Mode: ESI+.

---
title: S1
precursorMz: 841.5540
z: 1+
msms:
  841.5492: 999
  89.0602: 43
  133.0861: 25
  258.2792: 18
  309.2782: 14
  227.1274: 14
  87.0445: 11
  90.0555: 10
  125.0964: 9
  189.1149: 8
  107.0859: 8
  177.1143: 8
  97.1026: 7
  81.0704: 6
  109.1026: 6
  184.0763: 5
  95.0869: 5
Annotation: Ion formula probably C40H82NaO16+. Another ion of the same compound would help confirm this. (p = 0.68). Eluted at 5.2 min.
Assigned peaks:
- 81.0704: C6H9+
- 87.0445: C4H7O2+
- 89.0602: C4H9O2+
- 107.0859: C8H11+
- 125.0964: C8H13O+
- 227.1274: C12H19O4+
- 841.5492: C40H82NaO16+ precursor

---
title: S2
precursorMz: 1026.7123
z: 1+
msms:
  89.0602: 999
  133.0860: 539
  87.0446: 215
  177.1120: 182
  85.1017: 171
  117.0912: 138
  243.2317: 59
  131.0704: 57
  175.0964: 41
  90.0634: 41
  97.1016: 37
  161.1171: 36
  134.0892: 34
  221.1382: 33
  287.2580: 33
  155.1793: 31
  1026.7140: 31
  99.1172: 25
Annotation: Ion formula probably C49H104NO20+. (p = 0.70). Eluted at 5.3 min.
Assigned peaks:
- 85.1017: C6H13+
- 87.0446: C4H7O2+
- 89.0602: C4H9O2+
- 117.0912: C6H13O2+
- 131.0704: C6H11O3+
- 175.0964: C8H15O4+
- 243.2317: C15H31O2+
- 1026.7140: C49H104NO20+ precursor
Structure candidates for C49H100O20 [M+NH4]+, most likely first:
- CCCCCCCCCCCOCCOCCOCCOCCOCCOCCOCCOCCOCCOCCOCCOCCOCCOCCOCCOCCOCCOCCOCCO, p=0.45
- not listed, p=0.55

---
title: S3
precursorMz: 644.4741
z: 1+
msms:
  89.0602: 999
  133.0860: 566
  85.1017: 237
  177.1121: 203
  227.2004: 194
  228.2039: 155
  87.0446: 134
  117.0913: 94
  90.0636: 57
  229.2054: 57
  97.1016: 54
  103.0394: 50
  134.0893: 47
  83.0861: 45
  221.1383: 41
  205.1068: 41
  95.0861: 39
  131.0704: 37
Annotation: Formula candidates: C35H66NO9+ (84% of fragment height). By mass alone: 117.0913 C6H13O2+, 97.1016 C7H13+, 89.0602 C4H9O2+, 87.0446 C4H7O2+, 85.1017 C6H13+. Often a marker: 89.0602 (polyethylene glycol unit); isomers are possible. Eluted at 5.4 min.

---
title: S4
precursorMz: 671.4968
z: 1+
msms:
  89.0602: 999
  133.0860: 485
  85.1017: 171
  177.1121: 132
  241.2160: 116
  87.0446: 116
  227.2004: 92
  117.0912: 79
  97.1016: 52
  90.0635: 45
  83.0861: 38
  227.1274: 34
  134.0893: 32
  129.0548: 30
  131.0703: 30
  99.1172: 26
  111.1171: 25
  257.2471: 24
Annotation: Ion formula probably C34H71O12+. (p = 0.80). Eluted at 5.5 min.
Assigned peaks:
- 85.1017: C6H13+
- 87.0446: C4H7O2+
- 89.0602: C4H9O2+
- 97.1016: C7H13+
- 117.0912: C6H13O2+
- 227.2004: C14H27O2+
- 241.2160: C15H29O2+

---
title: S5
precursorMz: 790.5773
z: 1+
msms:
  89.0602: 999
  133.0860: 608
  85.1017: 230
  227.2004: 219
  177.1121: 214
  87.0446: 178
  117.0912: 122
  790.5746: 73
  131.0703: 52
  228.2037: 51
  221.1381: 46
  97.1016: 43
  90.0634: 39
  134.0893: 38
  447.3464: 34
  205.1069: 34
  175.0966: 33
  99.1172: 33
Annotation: By mass alone: 117.0912 C6H13O2+, 89.0602 C4H9O2+, 87.0446 C4H7O2+, 85.1017 C6H13+. Often a marker: 89.0602 (polyethylene glycol unit); isomers are possible. Eluted at 5.5 min.

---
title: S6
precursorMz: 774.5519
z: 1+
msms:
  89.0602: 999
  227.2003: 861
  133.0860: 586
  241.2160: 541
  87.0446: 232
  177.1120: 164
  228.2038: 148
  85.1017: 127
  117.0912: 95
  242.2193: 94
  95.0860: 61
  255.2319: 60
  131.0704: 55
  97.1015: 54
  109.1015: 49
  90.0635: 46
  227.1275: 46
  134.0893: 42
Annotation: By mass alone: 117.0912 C6H13O2+, 97.1015 C7H13+, 95.0860 C7H11+, 89.0602 C4H9O2+, 87.0446 C4H7O2+, 85.1017 C6H13+. Often a marker: 89.0602 (polyethylene glycol unit); isomers are possible. Eluted at 5.5 min.

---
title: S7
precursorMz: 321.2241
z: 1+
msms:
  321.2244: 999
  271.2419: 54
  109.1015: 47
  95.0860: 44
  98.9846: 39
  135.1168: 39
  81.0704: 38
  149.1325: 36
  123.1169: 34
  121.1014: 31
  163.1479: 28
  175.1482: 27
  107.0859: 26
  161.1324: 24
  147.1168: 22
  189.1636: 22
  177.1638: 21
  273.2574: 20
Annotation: Formula candidates: C20H33OS+ (94% of fragment height). If C20H33OS+: peaks explained: 273.2574 C20H33+, 271.2419 C20H31+, 189.1636 C14H21+, 177.1638 C13H21+, 175.1482 C13H19+, 163.1479 C12H19+, 161.1324 C12H17+, 149.1325 C11H17+, 147.1168 C11H15+, 135.1168 C10H15+, 123.1169 C9H15+, 121.1014 C9H13+, 109.1015 C8H13+, 107.0859 C8H11+, 95.0860 C7H11+, 81.0704 C6H9+. Eluted at 5.5 min.

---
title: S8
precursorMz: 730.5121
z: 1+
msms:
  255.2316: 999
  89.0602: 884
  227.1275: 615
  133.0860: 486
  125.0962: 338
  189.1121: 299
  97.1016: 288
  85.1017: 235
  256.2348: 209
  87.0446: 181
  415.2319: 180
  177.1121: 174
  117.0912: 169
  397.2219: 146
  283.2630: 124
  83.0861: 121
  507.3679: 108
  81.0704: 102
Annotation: Formula candidates: C39H72NO11+ (92% of fragment height). By mass alone: 117.0912 C6H13O2+, 97.1016 C7H13+, 89.0602 C4H9O2+, 87.0446 C4H7O2+, 85.1017 C6H13+, 83.0861 C6H11+, 81.0704 C6H9+. Often a marker: 89.0602 (polyethylene glycol unit); isomers are possible. Eluted at 5.8 min.

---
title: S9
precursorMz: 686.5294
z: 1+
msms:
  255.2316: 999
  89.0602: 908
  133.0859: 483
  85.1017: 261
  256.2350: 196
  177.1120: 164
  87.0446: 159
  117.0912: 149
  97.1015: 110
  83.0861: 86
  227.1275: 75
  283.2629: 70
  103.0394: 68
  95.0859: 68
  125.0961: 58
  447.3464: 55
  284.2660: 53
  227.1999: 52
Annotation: By mass alone: 117.0912 C6H13O2+, 103.0394 C4H7O3+, 97.1015 C7H13+, 95.0859 C7H11+, 89.0602 C4H9O2+, 87.0446 C4H7O2+, 85.1017 C6H13+, 83.0861 C6H11+. Often a marker: 89.0602 (polyethylene glycol unit); isomers are possible. Eluted at 5.8 min.

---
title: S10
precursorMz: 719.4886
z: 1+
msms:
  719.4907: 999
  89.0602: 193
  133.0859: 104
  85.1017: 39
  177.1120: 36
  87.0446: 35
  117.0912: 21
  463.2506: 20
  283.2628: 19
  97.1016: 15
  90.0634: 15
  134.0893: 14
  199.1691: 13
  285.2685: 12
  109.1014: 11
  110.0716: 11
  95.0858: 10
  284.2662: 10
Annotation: [M+Na]+ of C36H72O12; a weak lead is CCCCCCCCCCCCCCCC(=O)OCCOCCOCCOCCOCCOCCOCCOCCOCCOCCO or something close to it. Another ion of the same compound would help confirm this. (p = 0.55). Eluted at 5.8 min.
Assigned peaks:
- 85.1017: C6H13+
- 87.0446: C4H7O2+
- 89.0602: C4H9O2+
- 95.0858: C7H11+
- 97.1016: C7H13+
- 109.1014: C8H13+
- 117.0912: C6H13O2+
- 199.1691: C12H23O2+
- 283.2628: C18H35O2+
- 463.2506: C20H40NaO10+
- 719.4907: C36H72NaO12+ precursor

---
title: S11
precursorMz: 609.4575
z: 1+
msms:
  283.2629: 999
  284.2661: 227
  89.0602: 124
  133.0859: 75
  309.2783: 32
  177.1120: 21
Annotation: Likely CCCCCCCCCCCCCCCC(=O)OCCOCCOCCOCCOCCOCCOCCOCCO or a close isomer (C32H64O10, [M+H]+). (p = 0.73). Eluted at 5.8 min.
Assigned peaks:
- 89.0602: C4H9O2+
- 283.2629: C18H35O2+
Structure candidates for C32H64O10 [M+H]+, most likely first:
- CCCCCCCCCCCCCCCC(=O)OCCOCCOCCOCCOCCOCCOCCOCCO, p=0.73
- not listed, p=0.27

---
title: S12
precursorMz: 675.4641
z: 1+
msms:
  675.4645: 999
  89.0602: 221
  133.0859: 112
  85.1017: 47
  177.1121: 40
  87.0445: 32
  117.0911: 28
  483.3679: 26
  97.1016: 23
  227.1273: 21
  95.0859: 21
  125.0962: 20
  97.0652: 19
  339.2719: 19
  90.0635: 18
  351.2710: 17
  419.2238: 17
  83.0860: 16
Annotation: [M+Na]+ of C34H68O11; a weak lead is CCCCCCCCCCCCCCCC(=O)OCCOCCOCCOCCOCCOCCOCCOCCOCCO or something close to it. Another ion of the same compound would help confirm this. (p = 0.58). Eluted at 5.8 min.
Assigned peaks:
- 83.0860: C6H11+
- 85.1017: C6H13+
- 87.0445: C4H7O2+
- 89.0602: C4H9O2+
- 95.0859: C7H11+
- 97.0652: C6H9O+
- 97.1016: C7H13+
- 117.0911: C6H13O2+
- 125.0962: C8H13O+
- 227.1273: C12H19O4+
- 483.3679: C26H52NaO6+ loss of C8H16O5
- 675.4645: C34H68NaO11+ precursor

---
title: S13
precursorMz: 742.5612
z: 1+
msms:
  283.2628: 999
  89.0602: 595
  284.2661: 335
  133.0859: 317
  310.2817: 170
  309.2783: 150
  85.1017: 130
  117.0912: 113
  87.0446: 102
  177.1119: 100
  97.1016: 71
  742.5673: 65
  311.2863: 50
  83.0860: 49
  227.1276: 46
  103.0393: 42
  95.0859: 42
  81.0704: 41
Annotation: By mass alone: 117.0912 C6H13O2+, 97.1016 C7H13+, 89.0602 C4H9O2+, 87.0446 C4H7O2+, 85.1017 C6H13+. Often a marker: 89.0602 (polyethylene glycol unit); isomers are possible. Eluted at 5.8 min.

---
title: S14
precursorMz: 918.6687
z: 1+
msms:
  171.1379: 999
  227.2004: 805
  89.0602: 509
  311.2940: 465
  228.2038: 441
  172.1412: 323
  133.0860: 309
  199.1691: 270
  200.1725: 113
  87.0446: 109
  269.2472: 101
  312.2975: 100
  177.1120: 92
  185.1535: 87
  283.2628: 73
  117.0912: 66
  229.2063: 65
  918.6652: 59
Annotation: [M+NH4]+ of C46H92O16; a weak lead is CCCCCCCCCCCCCCCCCC(=O)OCCOCCOCCOCCOCCOCCOCCOCCOCCOCCOCCOCCOCCOCCO or something close to it. This scan alone may not settle the call. (p = 0.63). Eluted at 5.9 min.
Assigned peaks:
- 87.0446: C4H7O2+
- 89.0602: C4H9O2+
- 117.0912: C6H13O2+
- 171.1379: C10H19O2+
- 185.1535: C11H21O2+
- 199.1691: C12H23O2+
- 227.2004: C14H27O2+
- 269.2472: C17H33O2+
- 283.2628: C18H35O2+
- 311.2940: C20H39O2+
- 918.6652: C46H96NO16+ precursor
Structure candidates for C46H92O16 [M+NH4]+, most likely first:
- CCCCCCCCCCCCCCCCCC(=O)OCCOCCOCCOCCOCCOCCOCCOCCOCCOCCOCCOCCOCCOCCO, p=0.63
- not listed, p=0.37

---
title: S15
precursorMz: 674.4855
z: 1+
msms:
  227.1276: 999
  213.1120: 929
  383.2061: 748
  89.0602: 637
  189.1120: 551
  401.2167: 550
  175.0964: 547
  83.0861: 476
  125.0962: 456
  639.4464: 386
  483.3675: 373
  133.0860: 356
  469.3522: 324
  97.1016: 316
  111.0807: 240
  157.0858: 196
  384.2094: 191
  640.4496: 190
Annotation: Ion formula probably C36H68NO10+. Eluted at 5.9 min.
Assigned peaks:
- 83.0861: C6H11+
- 97.1016: C7H13+
- 111.0807: C7H11O+
- 125.0962: C8H13O+
- 157.0858: C8H13O3+
- 175.0964: C8H15O4+
- 189.1120: C9H17O4+
- 213.1120: C11H17O4+
- 227.1276: C12H19O4+
- 401.2167: C20H33O8+
- 469.3522: C27H49O6+
- 483.3675: C28H51O6+ loss of C8H17NO4
- 639.4464: C36H63O9+ loss of H2O + NH3

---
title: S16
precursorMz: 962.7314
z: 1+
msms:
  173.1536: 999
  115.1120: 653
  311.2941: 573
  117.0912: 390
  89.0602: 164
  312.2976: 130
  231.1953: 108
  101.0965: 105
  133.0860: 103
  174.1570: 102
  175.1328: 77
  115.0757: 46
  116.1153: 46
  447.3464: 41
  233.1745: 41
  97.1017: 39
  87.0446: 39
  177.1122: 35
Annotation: Ion formula probably C49H104NO16+. (p = 0.50). Eluted at 6.0 min.
Assigned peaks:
- 89.0602: C4H9O2+
- 101.0965: C6H13O+
- 115.0757: C6H11O2+
- 115.1120: C7H15O+
- 117.0912: C6H13O2+
- 173.1536: C10H21O2+
- 175.1328: C9H19O3+
- 231.1953: C13H27O3+
- 233.1745: C12H25O4+
- 311.2941: C20H39O2+
- 447.3464: C28H47O4+
Structure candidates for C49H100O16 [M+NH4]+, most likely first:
- CCCCOCC(C)OCC(C)OCC(C)OCC(C)OCC(C)OCC(C)OCC(C)OCC(C)OCC(C)OCC(C)OCC(C)OCC(C)OCC(C)OCC(C)OCC(C)O (in silico), p=0.13
- not listed, p=0.87

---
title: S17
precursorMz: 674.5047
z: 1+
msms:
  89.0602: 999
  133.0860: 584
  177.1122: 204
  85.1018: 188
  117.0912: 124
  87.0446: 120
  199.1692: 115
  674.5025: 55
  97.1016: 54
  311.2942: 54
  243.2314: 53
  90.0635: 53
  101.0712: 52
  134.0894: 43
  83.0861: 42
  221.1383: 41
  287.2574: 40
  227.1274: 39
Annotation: [M+NH4]+ of C33H68O12; a weak lead is CCCCCCCCCCCOCCOCCOCCOCCOCCOCCOCCOCCOCCOCCOCCO or something close to it. (p = 0.52). Eluted at 6.0 min.
Assigned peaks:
- 83.0861: C6H11+
- 85.1018: C6H13+
- 87.0446: C4H7O2+
- 89.0602: C4H9O2+
- 97.1016: C7H13+
- 117.0912: C6H13O2+
- 199.1692: C12H23O2+
- 221.1383: C10H21O5+
- 243.2314: C15H31O2+
- 287.2574: C17H35O3+
- 311.2942: C20H39O2+
- 674.5025: C33H72NO12+ precursor
Structure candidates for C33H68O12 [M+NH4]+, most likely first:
- CCCCCCCCCCCOCCOCCOCCOCCOCCOCCOCCOCCOCCOCCOCCO, p=0.36
- not listed, p=0.64

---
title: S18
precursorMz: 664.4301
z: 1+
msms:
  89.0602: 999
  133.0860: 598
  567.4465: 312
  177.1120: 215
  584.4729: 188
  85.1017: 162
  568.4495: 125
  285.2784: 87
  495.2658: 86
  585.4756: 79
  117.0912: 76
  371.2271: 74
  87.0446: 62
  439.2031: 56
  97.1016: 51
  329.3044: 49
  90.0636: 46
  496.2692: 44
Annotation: Ion C30H66NO12S+, likely [M+NH4]+ of C30H62O12S; structure open. (p = 0.90). Eluted at 6.1 min.
Assigned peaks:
- 85.1017: C6H13+
- 87.0446: C4H7O2+
- 89.0602: C4H9O2+
- 97.1016: C7H13+
- 117.0912: C6H13O2+
- 285.2784: C18H37O2+
- 329.3044: C20H41O3+
- 371.2271: C16H35O9+
- 567.4465: C30H63O9+ loss of H3NO3S
Structure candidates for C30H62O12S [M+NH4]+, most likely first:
- CCCCCCCCCCCCCCOCCOCCOCCOCCOCCOCCOCCOCCOS(=O)(=O)O, p=0.50
- not listed, p=0.50

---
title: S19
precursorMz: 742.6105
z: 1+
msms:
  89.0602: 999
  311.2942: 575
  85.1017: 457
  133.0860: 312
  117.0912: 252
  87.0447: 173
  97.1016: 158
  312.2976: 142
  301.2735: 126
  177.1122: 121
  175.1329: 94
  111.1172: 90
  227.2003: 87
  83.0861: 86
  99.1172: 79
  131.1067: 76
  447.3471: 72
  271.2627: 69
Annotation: By mass alone: 117.0912 C6H13O2+, 111.1172 C8H15+, 99.1172 C7H15+, 97.1016 C7H13+, 89.0602 C4H9O2+, 87.0447 C4H7O2+, 85.1017 C6H13+, 83.0861 C6H11+. Often a marker: 89.0602 (polyethylene glycol unit); isomers are possible. Eluted at 6.2 min.

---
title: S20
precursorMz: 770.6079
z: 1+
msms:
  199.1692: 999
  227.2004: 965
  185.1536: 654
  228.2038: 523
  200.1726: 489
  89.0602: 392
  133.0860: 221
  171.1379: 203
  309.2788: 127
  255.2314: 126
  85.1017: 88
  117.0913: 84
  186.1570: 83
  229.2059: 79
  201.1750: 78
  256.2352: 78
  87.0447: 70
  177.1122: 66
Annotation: By mass alone: 117.0913 C6H13O2+, 89.0602 C4H9O2+, 87.0447 C4H7O2+, 85.1017 C6H13+. Often a marker: 89.0602 (polyethylene glycol unit); isomers are possible. Eluted at 6.2 min.

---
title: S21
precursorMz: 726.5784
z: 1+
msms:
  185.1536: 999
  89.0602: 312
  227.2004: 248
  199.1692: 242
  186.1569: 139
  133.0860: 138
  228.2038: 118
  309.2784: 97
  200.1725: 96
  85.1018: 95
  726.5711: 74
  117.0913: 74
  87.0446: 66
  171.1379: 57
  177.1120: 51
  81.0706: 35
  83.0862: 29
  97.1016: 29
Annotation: By mass alone: 117.0913 C6H13O2+, 89.0602 C4H9O2+, 87.0446 C4H7O2+, 85.1018 C6H13+. Often a marker: 89.0602 (polyethylene glycol unit); isomers are possible. Eluted at 6.2 min.

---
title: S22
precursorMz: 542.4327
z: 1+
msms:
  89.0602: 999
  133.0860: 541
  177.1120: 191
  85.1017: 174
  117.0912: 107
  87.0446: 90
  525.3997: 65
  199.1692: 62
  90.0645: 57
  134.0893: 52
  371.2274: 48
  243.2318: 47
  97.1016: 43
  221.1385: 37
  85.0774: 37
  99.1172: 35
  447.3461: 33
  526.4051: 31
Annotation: By mass alone: 117.0912 C6H13O2+, 89.0602 C4H9O2+, 87.0446 C4H7O2+, 85.1017 C6H13+. Often a marker: 89.0602 (polyethylene glycol unit); isomers are possible. Eluted at 6.2 min.

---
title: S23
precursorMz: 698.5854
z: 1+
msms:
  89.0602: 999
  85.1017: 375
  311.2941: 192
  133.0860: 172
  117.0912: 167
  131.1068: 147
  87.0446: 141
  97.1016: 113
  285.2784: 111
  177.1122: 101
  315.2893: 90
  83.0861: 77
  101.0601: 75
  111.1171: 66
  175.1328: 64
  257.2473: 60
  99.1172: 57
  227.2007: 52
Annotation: By mass alone: 117.0912 C6H13O2+, 111.1171 C8H15+, 101.0601 C5H9O2+, 99.1172 C7H15+, 97.1016 C7H13+, 89.0602 C4H9O2+, 87.0446 C4H7O2+, 85.1017 C6H13+, 83.0861 C6H11+. Often a marker: 89.0602 (polyethylene glycol unit); isomers are possible. Eluted at 6.2 min.

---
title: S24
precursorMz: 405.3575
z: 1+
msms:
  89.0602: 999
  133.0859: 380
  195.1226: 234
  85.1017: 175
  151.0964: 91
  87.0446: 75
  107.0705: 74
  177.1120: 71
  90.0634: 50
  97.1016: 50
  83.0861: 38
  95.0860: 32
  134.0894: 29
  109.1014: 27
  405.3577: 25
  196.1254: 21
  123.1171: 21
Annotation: [M+H]+ of C23H48O5; a weak lead is 2-[2-[2-(2-pentadecoxyethoxy)ethoxy]ethoxy]ethanol, CCCCCCCCCCCCCCCOCCOCCOCCOCCO or something close to it. (p = 0.69). Eluted at 6.3 min.
Assigned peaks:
- 85.1017: C6H13+
- 87.0446: C4H7O2+
- 97.1016: C7H13+
- 107.0705: C4H11O3+
- 151.0964: C6H15O4+
- 195.1226: C8H19O5+
- 405.3577: C23H49O5+ precursor
Structure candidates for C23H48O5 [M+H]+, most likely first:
- 2-[2-[2-(2-pentadecoxyethoxy)ethoxy]ethoxy]ethanol, CCCCCCCCCCCCCCCOCCOCCOCCOCCO, p=0.69
- not listed, p=0.31

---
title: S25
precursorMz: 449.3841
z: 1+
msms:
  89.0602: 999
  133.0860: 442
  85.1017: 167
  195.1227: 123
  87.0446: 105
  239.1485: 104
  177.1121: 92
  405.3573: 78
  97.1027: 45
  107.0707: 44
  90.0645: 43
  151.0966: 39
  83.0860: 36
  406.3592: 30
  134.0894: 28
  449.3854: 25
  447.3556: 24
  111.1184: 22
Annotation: [M+H]+ of C25H52O6; a weak lead is CCCCCCCCCCCCCCCOCCOCCOCCOCCOCCO or something close to it. (p = 0.54). Eluted at 6.3 min.
Assigned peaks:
- 85.1017: C6H13+
- 87.0446: C4H7O2+
- 107.0707: C4H11O3+
- 195.1227: C8H19O5+
- 239.1485: C10H23O6+
- 405.3573: C23H49O5+ loss of C2H4O
- 449.3854: C25H53O6+ precursor
Structure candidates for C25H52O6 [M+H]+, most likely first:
- CCCCCCCCCCCCCCCOCCOCCOCCOCCOCCO, p=0.54
- not listed, p=0.46

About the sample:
Organism or sample type: Homo sapiens
Instrument: Q Exactive
Preparation in this study: Swabs with prewashed 50% ethanol, data dependent MS/MS on a Q Exactive.
This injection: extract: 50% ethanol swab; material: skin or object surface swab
Title: MS Group 4 Person 4.1 through 4.4
MassIVE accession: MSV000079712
